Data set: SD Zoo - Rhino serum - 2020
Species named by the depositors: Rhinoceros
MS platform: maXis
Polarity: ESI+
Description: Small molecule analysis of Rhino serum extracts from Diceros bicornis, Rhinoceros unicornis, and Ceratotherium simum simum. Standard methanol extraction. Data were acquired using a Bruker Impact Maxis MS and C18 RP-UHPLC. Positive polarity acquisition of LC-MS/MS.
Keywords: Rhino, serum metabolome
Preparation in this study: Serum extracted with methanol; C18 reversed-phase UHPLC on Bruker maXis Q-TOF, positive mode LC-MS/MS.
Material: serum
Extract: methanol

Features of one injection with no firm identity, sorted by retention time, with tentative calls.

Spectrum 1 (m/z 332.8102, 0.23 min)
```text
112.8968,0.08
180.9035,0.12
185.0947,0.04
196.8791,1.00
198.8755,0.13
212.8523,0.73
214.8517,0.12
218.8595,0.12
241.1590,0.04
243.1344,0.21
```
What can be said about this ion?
Reads as inorganic or metal-containing ion.

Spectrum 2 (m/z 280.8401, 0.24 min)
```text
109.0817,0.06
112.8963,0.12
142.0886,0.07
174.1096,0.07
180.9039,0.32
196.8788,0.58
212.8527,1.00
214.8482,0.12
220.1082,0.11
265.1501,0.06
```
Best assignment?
Unknown.

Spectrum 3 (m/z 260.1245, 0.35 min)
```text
86.0608,0.23 (C4H8NO+)
86.0976,0.24 (C5H12N+)
87.0450,0.22 (C4H7O2+)
114.0675,0.23 (C4H8N3O+)
130.0509,0.26 (C5H8NO3+)
137.0715,0.22 (C7H9N2O+)
138.0927,0.24 (C8H12NO+)
146.0929,1.00 (C5H12N3O2+)
200.1038,0.88 (C8H14N3O3+ (loss of C2H4O2))
260.1248,0.98 (C10H18N3O5+ (precursor))
```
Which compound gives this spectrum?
Tentative composition C10H18N3O5+. Class: Carboxylic acids and derivatives.
